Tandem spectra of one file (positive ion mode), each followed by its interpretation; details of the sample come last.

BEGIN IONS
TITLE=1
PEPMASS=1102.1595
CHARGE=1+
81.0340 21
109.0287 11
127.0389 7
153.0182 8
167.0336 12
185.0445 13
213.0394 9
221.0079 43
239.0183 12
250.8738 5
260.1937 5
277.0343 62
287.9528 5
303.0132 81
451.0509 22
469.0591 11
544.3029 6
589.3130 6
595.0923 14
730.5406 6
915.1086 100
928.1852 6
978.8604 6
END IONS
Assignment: C46H40NO31+; most likely C46H36O31 as [M+NH4]+. No structure assigned. Likely class: Tannins. It comes off at 2.0 min.
Ranked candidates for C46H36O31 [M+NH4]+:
  O=C(OC1OC2COC(=O)c3cc(O)c(O)c(O)c3-c3c(cc(O)c(O)c3O)C(=O)OC3C2OC(=O)C24CC5(O)OC6(OCC(O)C6O)C2OC2(O)C4c4c(cc(O)c(O)c4OC52O)C(=O)OC13)c1cc(O)c(O)c(O)c1: 14%
  O=C(OC1OC2COC(=O)c3cc(O)c(O)c(O)c3-c3c(cc(O)c(O)c3O)C(=O)OC3C2OC(=O)C24CC5(O)OC6(OCC(O)C6O)C2OC5(O)C2(O)Oc5c(O)c(O)cc(c5C42)C(=O)OC13)c1cc(O)c(O)c(O)c1: 8%
  none of these: 78%
Annotated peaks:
  81.0340: C5H5O+
  109.0287: C6H5O2+
  153.0182: C7H5O4+
  167.0336: C8H7O4+
  185.0445: C8H9O5+
  213.0394: C9H9O6+
  239.0183: C10H7O7+
  277.0343: C13H9O7+
  451.0509: C19H15O13+
  915.1086: C39H31O26+

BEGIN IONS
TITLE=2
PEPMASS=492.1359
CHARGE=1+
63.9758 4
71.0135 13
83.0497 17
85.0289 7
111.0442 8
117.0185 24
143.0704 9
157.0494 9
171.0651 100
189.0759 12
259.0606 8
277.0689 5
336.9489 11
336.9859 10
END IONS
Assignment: Formula candidates: C19H26NO14+ (79% of fragment height). Under C19H26NO14+: fragments: 259.0606 C14H11O5+, 189.0759 C8H13O5+, 171.0651 C8H11O4+, 157.0494 C7H9O4+, 143.0704 C7H11O3+, 117.0185 C4H5O4+, 111.0442 C6H7O2+, 85.0289 C4H5O2+, 83.0497 C5H7O+, 71.0135 C3H3O2+. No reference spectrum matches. It comes off at 3.1 min.

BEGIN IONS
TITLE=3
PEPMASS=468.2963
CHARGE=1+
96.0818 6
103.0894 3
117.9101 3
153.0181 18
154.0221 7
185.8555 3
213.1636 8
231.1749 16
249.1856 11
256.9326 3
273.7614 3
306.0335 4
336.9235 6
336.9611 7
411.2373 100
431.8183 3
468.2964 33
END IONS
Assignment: Formula candidates: C25H42NO7+ (57% of fragment height). Under C25H42NO7+: fragment formulas: 411.2373 C22H35O7+, 249.1856 C16H25O2+, 231.1749 C16H23O+, 213.1636 C16H21+, 153.0181 C7H5O4+. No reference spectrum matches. It comes off at 2.0 min.

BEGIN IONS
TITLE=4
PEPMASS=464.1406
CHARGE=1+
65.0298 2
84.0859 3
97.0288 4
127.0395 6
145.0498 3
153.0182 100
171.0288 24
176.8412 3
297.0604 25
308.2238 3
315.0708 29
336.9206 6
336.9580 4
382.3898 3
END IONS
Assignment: C18H26NO13+; most likely C18H22O13 as [M+NH4]+. No structure assigned. It comes off at 3.2 min.
Annotated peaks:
  97.0288: C5H5O2+
  153.0182: C7H5O4+
  171.0288: C7H7O5+
  297.0604: C13H13O8+
  315.0708: C13H15O9+

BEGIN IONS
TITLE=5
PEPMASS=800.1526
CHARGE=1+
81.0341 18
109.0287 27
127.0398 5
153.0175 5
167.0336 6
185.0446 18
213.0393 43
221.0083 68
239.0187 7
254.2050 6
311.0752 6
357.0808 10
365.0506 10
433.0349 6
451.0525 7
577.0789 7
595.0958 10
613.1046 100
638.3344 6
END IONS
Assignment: C32H34NO23+; most likely C32H30O23 as [M+NH4]+. No structure assigned. Likely class: Tannins. It comes off at 3.4 min.
Annotated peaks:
  81.0341: C5H5O+
  109.0287: C6H5O2+
  167.0336: C8H7O4+
  185.0446: C8H9O5+
  213.0393: C9H9O6+
  239.0187: C10H7O7+
  357.0808: C15H17O10+
  365.0506: C16H13O10+
  451.0525: C19H15O13+
  595.0958: C25H23O17+
  613.1046: C25H25O18+

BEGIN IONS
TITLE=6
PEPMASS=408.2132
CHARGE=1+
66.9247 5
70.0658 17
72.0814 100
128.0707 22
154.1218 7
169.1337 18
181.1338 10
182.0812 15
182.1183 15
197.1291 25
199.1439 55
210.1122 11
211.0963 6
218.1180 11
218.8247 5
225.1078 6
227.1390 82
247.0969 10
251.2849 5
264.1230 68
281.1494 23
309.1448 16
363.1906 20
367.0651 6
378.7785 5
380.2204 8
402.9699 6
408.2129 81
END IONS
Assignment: C20H30N3O6+; most likely C20H29N3O6 as [M+H]+. No structure assigned. It comes off at 3.4 min.
Annotated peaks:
  70.0658: C4H8N+
  72.0814: C4H10N+
  128.0707: C6H10NO2+
  169.1337: C9H17N2O+
  181.1338: C10H17N2O+
  182.0812: C9H12NO3+
  182.1183: C10H16NO2+
  197.1291: C10H17N2O2+
  199.1439: C10H19N2O2+
  210.1122: C11H16NO3+
  211.0963: C11H15O4+
  218.1180: C13H16NO2+
  225.1078: C7H17N2O6+
  227.1390: C11H19N2O3+
  247.0969: C14H15O4+
  264.1230: C14H18NO4+
  281.1494: C14H21N2O4+
  309.1448: C15H21N2O5+
  363.1906: C19H27N2O5+
  380.2204: C19H30N3O5+
  408.2129: C20H30N3O6+ (precursor)

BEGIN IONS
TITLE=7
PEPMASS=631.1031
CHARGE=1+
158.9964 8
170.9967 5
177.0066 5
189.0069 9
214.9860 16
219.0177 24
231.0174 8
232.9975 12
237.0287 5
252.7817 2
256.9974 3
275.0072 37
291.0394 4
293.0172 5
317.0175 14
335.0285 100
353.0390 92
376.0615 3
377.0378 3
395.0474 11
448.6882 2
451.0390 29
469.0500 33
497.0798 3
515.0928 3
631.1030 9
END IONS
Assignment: Ion formula probably C30H24NaO14+. This ion alone may not settle the call. It comes off at 1.9 min.

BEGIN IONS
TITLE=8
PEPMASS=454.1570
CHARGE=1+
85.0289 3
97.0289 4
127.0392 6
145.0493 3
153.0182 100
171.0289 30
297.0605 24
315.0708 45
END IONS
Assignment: Ion formula probably C17H28NO13+. A better scan would help confirm this. It comes off at 2.3 min.
Ranked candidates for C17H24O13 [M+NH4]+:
  COC(=O)C1=COC(OC2OC(CO)C(O)C(O)C2O)C2C1C1OC1C2(O)C(O)O: 19%
  none of these: 81%
Annotated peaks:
  97.0289: C5H5O2+
  153.0182: C7H5O4+
  171.0289: C7H7O5+

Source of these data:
Species: Euphorbia tirucalli
Mass spectrometer: Orbitrap Fusion
Study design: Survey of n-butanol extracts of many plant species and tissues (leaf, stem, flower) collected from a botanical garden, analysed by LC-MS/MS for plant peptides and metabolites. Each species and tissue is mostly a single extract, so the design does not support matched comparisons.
Setting: botanical garden, adult live plants
Material: leaf
Title: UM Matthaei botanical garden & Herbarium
Keywords: Plant peptides
